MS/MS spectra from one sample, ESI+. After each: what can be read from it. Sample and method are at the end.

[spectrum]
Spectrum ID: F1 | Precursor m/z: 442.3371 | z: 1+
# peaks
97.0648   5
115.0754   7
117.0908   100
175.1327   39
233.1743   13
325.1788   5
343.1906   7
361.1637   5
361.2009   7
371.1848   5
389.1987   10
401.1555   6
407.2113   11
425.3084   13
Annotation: Likely PPG (7), CC(O)COC(C)COC(C)COC(C)COC(C)COC(C)COC(C)CO (C21H44O8, [M+NH4]+). Likely class: Organooxygen compounds. Retention time: 7.0 min.
Ranked candidates for C21H44O8 [M+NH4]+: PPG (7), CC(O)COC(C)COC(C)COC(C)COC(C)COC(C)COC(C)CO, p=0.71; CC(O)COCC(C)OCC(C)OCC(C)OCC(C)OCC(C)OCC(C)O, p=0.04; none of these, p=0.25
Peak formulas, by exact mass: 97.0648: C6H9O+; 115.0754: C6H11O2+; 117.0908: C6H13O2+; 175.1327: C9H19O3+; 233.1743: C12H25O4+

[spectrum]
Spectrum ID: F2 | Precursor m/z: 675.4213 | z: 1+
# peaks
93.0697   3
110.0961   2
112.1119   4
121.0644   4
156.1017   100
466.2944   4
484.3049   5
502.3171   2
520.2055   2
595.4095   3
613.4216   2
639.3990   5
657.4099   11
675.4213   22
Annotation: Mass differences fit H2O to 657.4099. Ranked ion formulas (unconfirmed): C37H59N2O9+ 0.71. The first would be C37H58N2O9 as [M+H]+. Assuming C37H59N2O9+: fragment formulas: 657.4099 C37H57N2O8+, 639.3990 C37H55N2O7+, 484.3049 C29H42NO5+, 156.1017 C8H14NO2+. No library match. Retention time: 7.1 min.

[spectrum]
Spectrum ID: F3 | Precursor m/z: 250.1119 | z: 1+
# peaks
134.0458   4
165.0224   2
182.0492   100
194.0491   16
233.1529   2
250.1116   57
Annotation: [M+H]+ of C11H15N5S; best candidate, uncertain: N-(3-methylbut-2-enyl)-2-methylsulfanyl-7H-purin-6-amine, CSc1nc(NCC=C(C)C)c2[nH]cnc2n1. Retention time: 7.1 min.
Ranked candidates for C11H15N5S [M+H]+: N-(3-methylbut-2-enyl)-2-methylsulfanyl-7H-purin-6-amine, CSc1nc(NCC=C(C)C)c2[nH]cnc2n1, p=0.61; none of these, p=0.39
Peak formulas, by exact mass: 134.0458: C5H4N5+ (C6H12S lost); 182.0492: C6H8N5S+ (C5H8 lost); 194.0491: C7H8N5S+ (C4H8 lost); 250.1116: C11H16N5S+ (precursor)

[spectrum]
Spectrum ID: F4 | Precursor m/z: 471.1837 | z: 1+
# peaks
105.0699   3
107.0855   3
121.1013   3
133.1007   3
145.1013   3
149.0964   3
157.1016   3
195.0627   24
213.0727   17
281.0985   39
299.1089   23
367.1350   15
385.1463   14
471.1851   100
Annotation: Likely CC(O)CC(=O)OC(C)CC(=O)OC(C)CC(=O)OC(C)CC(=O)OC(C)CC(=O)O (C20H32O11, [M+Na]+). Likely class: Carboxylic acids and derivatives. Retention time: 7.2 min.
Ranked candidates for C20H32O11 [M+Na]+: CC(O)CC(=O)OC(C)CC(=O)OC(C)CC(=O)OC(C)CC(=O)OC(C)CC(=O)O, p=0.75; none of these, p=0.25
Peak formulas, by exact mass: 105.0699: C8H9+; 107.0855: C8H11+; 121.1013: C9H13+; 133.1007: C10H13+; 145.1013: C11H13+; 149.0964: C10H13O+; 157.1016: C12H13+; 195.0627: C8H12NaO4+; 213.0727: C8H14NaO5+; 281.0985: C12H18NaO6+ (C8H14O5 lost); 299.1089: C12H20NaO7+ (C8H12O4 lost); 367.1350: C16H24NaO8+ (C4H8O3 lost); 385.1463: C16H26NaO9+ (C4H6O2 lost); 471.1851: C20H32NaO11+ (precursor)

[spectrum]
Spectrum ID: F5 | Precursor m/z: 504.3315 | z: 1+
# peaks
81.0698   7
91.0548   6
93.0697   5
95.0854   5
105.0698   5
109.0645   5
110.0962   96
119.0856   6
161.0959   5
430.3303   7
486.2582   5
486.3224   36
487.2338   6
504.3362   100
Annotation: By mass alone: 119.0856 C9H11+, 110.0962 C7H12N+, 109.0645 C7H9O+, 105.0698 C8H9+, 95.0854 C7H11+, 93.0697 C7H9+, 81.0698 C6H9+. No formula scored well. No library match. Retention time: 7.2 min.

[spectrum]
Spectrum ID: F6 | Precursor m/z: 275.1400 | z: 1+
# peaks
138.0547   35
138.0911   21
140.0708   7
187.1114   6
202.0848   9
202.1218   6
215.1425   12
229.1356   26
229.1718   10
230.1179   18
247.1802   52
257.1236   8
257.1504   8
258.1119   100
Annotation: Ion C15H19N2O3+, likely [M+H]+ of C15H18N2O3; structure open. Retention time: 7.2 min.
Peak formulas, by exact mass: 138.0547: C7H8NO2+ (C8H11NO lost); 138.0911: C8H12NO+ (C7H7NO2 lost); 140.0708: C7H10NO2+ (C8H9NO lost); 187.1114: C13H15O+ (C2H4N2O2 lost); 202.1218: C13H16NO+ (C2H3NO2 lost); 230.1179: C14H16NO2+ (CH3NO lost); 258.1119: C15H16NO3+ (NH3 lost)

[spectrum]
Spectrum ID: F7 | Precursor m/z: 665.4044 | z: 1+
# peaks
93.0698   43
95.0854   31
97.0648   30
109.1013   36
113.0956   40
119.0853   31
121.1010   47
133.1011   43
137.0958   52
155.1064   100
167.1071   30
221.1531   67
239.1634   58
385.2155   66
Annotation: Tentative composition C40H57O8+. Retention time: 7.3 min.
Peak formulas, by exact mass: 93.0698: C7H9+; 95.0854: C7H11+; 97.0648: C6H9O+; 109.1013: C8H13+; 113.0956: C7H13O+; 119.0853: C9H11+; 121.1010: C9H13+; 133.1011: C10H13+; 137.0958: C9H13O+; 155.1064: C9H15O2+; 167.1071: C10H15O2+; 221.1531: C14H21O2+; 239.1634: C14H23O3+; 385.2155: C27H29O2+

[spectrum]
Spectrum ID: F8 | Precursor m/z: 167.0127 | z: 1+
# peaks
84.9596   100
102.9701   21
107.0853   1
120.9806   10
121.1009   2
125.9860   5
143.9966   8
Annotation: Likely inorganic or metal-containing ion. Retention time: 7.3 min.

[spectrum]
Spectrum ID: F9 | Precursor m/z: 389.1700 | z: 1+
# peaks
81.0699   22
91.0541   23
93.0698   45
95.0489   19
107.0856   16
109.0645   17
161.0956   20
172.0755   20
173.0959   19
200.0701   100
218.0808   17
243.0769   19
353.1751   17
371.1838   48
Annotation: By mass alone: 109.0645 C7H9O+, 107.0856 C8H11+, 95.0489 C6H7O+, 93.0698 C7H9+, 91.0541 C7H7+, 81.0699 C6H9+. No formula scored well. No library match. Retention time: 7.3 min.

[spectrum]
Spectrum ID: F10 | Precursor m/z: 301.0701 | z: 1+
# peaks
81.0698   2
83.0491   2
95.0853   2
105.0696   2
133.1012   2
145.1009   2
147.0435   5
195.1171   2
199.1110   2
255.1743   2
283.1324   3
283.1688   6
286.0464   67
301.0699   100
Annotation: Tentative composition C16H13O6+. Retention time: 7.3 min.
Peak formulas, by exact mass: 147.0435: C9H7O2+ (C7H6O4 lost); 286.0464: C15H10O6+•; 301.0699: C16H13O6+ (precursor)

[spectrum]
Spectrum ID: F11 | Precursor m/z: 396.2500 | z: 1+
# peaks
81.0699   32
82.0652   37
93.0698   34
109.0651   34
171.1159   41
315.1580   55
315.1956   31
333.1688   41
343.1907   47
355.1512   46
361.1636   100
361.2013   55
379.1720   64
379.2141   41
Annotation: By mass alone: 109.0651 C7H9O+, 93.0698 C7H9+, 82.0652 C5H8N+, 81.0699 C6H9+. No formula scored well. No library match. Retention time: 7.4 min.

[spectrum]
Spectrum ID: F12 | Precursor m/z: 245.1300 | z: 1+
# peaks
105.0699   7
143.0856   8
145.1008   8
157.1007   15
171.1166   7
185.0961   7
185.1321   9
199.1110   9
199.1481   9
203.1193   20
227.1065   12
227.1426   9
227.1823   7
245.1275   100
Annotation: Tentative composition C14H17N2O2+. Retention time: 7.4 min.
Peak formulas, by exact mass: 105.0699: C8H9+ (C6H8N2O2 lost); 143.0856: C11H11+ (C3H6N2O2 lost); 145.1008: C11H13+ (C3H4N2O2 lost); 157.1007: C12H13+ (C2H4N2O2 lost); 171.1166: C13H15+ (CH2N2O2 lost); 185.0961: C13H13O+ (CH4N2O lost); 245.1275: C14H17N2O2+ (precursor)

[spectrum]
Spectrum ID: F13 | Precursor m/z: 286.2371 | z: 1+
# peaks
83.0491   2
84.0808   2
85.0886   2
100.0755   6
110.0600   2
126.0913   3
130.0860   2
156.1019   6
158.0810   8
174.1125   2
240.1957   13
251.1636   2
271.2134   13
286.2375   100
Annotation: Tentative composition C16H32NO3+. Retention time: 7.4 min.
Peak formulas, by exact mass: 83.0491: C5H7O+; 84.0808: C5H10N+; 100.0755: C5H10NO+ (C11H22O2 lost); 110.0600: C6H8NO+ (C10H24O2 lost); 126.0913: C7H12NO+ (C9H20O2 lost); 130.0860: C6H12NO2+ (C10H20O lost); 156.1019: C8H14NO2+ (C8H18O lost); 158.0810: C7H12NO3+ (C9H20 lost); 174.1125: C8H16NO3+ (C8H16 lost); 240.1957: C14H26NO2+ (C2H6O lost); 286.2375: C16H32NO3+ (precursor)

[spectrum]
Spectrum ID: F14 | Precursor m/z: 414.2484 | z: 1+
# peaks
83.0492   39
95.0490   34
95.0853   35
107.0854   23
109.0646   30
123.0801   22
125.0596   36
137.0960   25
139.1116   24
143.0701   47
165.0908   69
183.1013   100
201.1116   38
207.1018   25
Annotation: Ion C21H36NO7+, likely [M+H]+ of C21H35NO7; structure open. Retention time: 7.4 min.
Peak formulas, by exact mass: 83.0492: C5H7O+; 95.0490: C6H7O+; 95.0853: C7H11+; 107.0854: C8H11+; 109.0646: C7H9O+; 123.0801: C8H11O+; 125.0596: C7H9O2+; 137.0960: C9H13O+; 139.1116: C9H15O+; 143.0701: C7H11O3+; 165.0908: C10H13O2+; 183.1013: C10H15O3+; 201.1116: C10H17O4+; 207.1018: C12H15O3+

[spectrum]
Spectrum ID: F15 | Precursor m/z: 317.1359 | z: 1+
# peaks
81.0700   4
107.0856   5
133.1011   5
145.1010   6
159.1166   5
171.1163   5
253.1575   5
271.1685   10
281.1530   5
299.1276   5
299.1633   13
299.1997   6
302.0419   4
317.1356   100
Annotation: Ion C16H22NaO5+, likely [M+Na]+ of C16H22O5; structure open. Retention time: 7.5 min.
Peak formulas, by exact mass: 81.0700: C6H9+; 107.0856: C8H11+; 133.1011: C10H13+ (C6H9NaO5 lost); 145.1010: C11H13+ (C5H9NaO5 lost); 159.1166: C12H15+ (C4H7NaO5 lost); 171.1163: C13H15+ (C3H7NaO5 lost); 317.1356: C16H22NaO5+ (precursor)

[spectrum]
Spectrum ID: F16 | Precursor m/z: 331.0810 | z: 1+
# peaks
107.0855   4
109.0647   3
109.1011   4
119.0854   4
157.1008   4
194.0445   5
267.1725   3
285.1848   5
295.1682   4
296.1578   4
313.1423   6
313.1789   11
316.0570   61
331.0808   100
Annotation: Tentative composition C17H15O7+. Likely class: Flavonoids. Retention time: 7.5 min.
Peak formulas, by exact mass: 109.0647: C7H9O+; 119.0854: C9H11+; 316.0570: C16H12O7+•; 331.0808: C17H15O7+ (precursor)

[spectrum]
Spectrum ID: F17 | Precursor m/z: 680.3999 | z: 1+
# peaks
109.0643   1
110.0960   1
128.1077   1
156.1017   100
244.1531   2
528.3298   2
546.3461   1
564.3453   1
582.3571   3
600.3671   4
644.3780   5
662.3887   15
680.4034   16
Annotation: Tentative composition C36H58NO11+. Retention time: 7.5 min.
Peak formulas, by exact mass: 156.1017: C8H14NO2+; 644.3780: C36H54NO9+ (2 H2O lost); 662.3887: C36H56NO10+ (H2O lost); 680.4034: C36H58NO11+ (precursor)

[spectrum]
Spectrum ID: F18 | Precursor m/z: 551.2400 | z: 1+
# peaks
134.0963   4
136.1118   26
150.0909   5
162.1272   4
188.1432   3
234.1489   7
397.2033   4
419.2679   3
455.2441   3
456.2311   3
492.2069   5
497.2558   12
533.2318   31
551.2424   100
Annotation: By mass alone: 162.1272 C11H16N+, 150.0909 C9H12NO+, 136.1118 C9H14N+, 134.0963 C9H12N+. No formula scored well. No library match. Retention time: 7.6 min.

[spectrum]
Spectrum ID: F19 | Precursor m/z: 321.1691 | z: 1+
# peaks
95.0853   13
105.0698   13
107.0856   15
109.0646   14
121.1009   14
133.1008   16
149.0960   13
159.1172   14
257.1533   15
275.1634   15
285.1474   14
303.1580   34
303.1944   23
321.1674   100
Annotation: Ion C18H25O5+, likely [M+H]+ of C18H24O5; structure open. Retention time: 7.6 min.
Peak formulas, by exact mass: 95.0853: C7H11+; 105.0698: C8H9+; 107.0856: C8H11+; 109.0646: C7H9O+; 121.1009: C9H13+; 133.1008: C10H13+ (C8H12O5 lost); 149.0960: C10H13O+ (C8H12O4 lost); 159.1172: C12H15+ (C6H10O5 lost); 257.1533: C17H21O2+ (CH2O2 + H2O lost); 275.1634: C17H23O3+ (CH2O2 lost); 285.1474: C18H21O3+ (2 H2O lost); 303.1580: C18H23O4+ (H2O lost); 321.1674: C18H25O5+ (precursor)

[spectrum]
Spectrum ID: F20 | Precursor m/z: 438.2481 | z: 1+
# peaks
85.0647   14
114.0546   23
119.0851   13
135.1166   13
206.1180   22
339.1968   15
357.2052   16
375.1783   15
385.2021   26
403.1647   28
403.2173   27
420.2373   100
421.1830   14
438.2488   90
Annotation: Tentative composition C23H36NO7+. Retention time: 7.6 min.
Peak formulas, by exact mass: 85.0647: C5H9O+; 114.0546: C5H8NO2+; 119.0851: C9H11+; 135.1166: C10H15+; 206.1180: C12H16NO2+; 357.2052: C22H29O4+ (CH7NO3 lost); 375.1783: C21H27O6+ (C2H9NO lost); 420.2373: C23H34NO6+ (H2O lost); 438.2488: C23H36NO7+ (precursor)

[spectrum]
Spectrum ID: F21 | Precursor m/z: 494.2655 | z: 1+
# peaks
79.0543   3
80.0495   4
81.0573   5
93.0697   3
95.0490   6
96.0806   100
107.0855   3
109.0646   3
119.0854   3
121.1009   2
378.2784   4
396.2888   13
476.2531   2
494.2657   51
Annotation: Mass differences fit H3PO4 to 396.2888. By mass alone: 96.0806 C6H10N+, 95.0490 C6H7O+. Ranked ion formulas (unconfirmed): C28H36N3O5+ 0.11. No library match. Retention time: 7.7 min.

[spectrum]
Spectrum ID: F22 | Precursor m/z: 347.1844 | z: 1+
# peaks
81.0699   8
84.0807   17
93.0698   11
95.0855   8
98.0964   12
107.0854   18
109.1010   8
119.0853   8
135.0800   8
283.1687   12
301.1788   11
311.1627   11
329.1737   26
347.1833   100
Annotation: Mass differences fit H2O to 329.1737, 2 H2O to 311.1627, CH2O2 to 301.1788, CH2O2 + H2O to 283.1687. By mass alone: 135.0800 C9H11O+, 119.0853 C9H11+, 109.1010 C8H13+, 107.0854 C8H11+, 98.0964 C6H12N+, 95.0855 C7H11+, 93.0698 C7H9+, 84.0807 C5H10N+, 81.0699 C6H9+. No formula scored well. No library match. Retention time: 7.7 min.

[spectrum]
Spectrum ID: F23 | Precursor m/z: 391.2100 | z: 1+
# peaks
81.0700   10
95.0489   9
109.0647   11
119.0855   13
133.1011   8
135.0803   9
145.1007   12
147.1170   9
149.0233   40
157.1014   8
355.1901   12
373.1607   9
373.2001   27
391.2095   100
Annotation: Ion C22H31O6+, likely [M+H]+ of C22H30O6; structure open. A better scan would help confirm this. Retention time: 7.7 min.
Peak formulas, by exact mass: 81.0700: C6H9+; 95.0489: C6H7O+; 109.0647: C7H9O+; 119.0855: C9H11+; 133.1011: C10H13+; 135.0803: C9H11O+; 145.1007: C11H13+; 147.1170: C11H15+; 149.0233: C8H5O3+; 157.1014: C12H13+; 355.1901: C22H27O4+ (2 H2O lost); 373.2001: C22H29O5+ (H2O lost); 391.2095: C22H31O6+ (precursor)

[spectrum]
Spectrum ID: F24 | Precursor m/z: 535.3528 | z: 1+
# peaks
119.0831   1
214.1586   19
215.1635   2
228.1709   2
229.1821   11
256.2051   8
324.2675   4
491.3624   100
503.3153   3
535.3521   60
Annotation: Tentative composition C33H47N2O4+. Retention time: 7.7 min.
Peak formulas, by exact mass: 214.1586: C15H20N+; 229.1821: C16H23N+•; 256.2051: C18H26N+; 324.2675: C23H34N+; 491.3624: C32H47N2O2+ (CO2 lost); 535.3521: C33H47N2O4+ (precursor)

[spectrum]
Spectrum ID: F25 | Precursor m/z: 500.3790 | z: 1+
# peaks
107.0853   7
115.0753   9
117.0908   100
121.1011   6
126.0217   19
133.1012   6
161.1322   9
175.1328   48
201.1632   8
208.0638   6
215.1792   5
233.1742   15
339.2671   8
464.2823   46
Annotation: Likely PPG (8), CC(O)COC(C)COC(C)COC(C)COC(C)COC(C)COC(C)COC(C)CO or a close isomer (C24H50O9, [M+NH4]+). Likely class: Organooxygen compounds. Retention time: 7.7 min.
Ranked candidates for C24H50O9 [M+NH4]+: PPG (8), CC(O)COC(C)COC(C)COC(C)COC(C)COC(C)COC(C)COC(C)CO, p=0.21; none of these, p=0.79
Peak formulas, by exact mass: 107.0853: C8H11+; 115.0753: C6H11O2+; 117.0908: C6H13O2+; 121.1011: C9H13+; 133.1012: C10H13+; 161.1322: C12H17+; 175.1328: C9H19O3+; 201.1632: C15H21+; 215.1792: C16H23+; 233.1742: C12H25O4+

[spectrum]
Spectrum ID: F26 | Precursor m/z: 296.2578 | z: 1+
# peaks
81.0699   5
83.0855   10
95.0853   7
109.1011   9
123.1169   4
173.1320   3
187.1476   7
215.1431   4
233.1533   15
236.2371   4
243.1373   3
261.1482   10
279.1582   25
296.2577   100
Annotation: Mass differences fit C2H4O2 to 236.2371. By mass alone: 123.1169 C9H15+, 109.1011 C8H13+, 95.0853 C7H11+, 83.0855 C6H11+, 81.0699 C6H9+. No formula scored well. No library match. Retention time: 7.8 min.

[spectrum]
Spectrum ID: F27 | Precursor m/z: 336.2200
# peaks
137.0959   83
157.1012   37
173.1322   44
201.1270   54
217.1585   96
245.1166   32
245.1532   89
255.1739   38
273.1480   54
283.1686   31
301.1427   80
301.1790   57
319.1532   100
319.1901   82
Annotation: Probably not a sample metabolite as such: calcium adduct ion, CaC18H34NO2+. Retention time: 7.8 min.

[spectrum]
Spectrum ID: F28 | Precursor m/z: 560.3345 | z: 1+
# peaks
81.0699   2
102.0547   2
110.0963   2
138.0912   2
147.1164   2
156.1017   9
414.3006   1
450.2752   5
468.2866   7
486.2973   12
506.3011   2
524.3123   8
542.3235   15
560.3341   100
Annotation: Mass differences fit H2O to 542.3235, 2 H2O to 524.3123. Ranked ion formulas (unconfirmed): C28H51NO8P+ 0.77; C33H47NNaO5+ 0.18. The first would be C28H50NO8P as [M+H]+. Assuming C28H51NO8P+: fragments: 542.3235 C28H49NO7P+, 524.3123 C28H47NO6P+, 506.3011 C28H45NO5P+, 486.2973 C25H45NO6P+, 468.2866 C25H43NO5P+, 450.2752 C25H41NO4P+, 414.3006 C26H40NO3+, 156.1017 C8H14NO2+, 147.1164 C11H15+, 138.0912 C8H12NO+, 110.0963 C7H12N+, 102.0547 C4H8NO2+, 81.0699 C6H9+. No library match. Retention time: 7.8 min.

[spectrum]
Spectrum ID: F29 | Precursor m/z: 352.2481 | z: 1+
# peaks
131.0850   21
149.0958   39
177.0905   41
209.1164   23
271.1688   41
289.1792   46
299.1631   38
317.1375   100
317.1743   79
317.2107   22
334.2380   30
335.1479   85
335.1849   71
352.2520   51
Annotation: Mass differences fit H2O to 334.2380, H2O + NH3 to 317.2107. By mass alone: 149.0958 C10H13O+, 131.0850 C10H11+. No formula scored well. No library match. Retention time: 7.8 min.
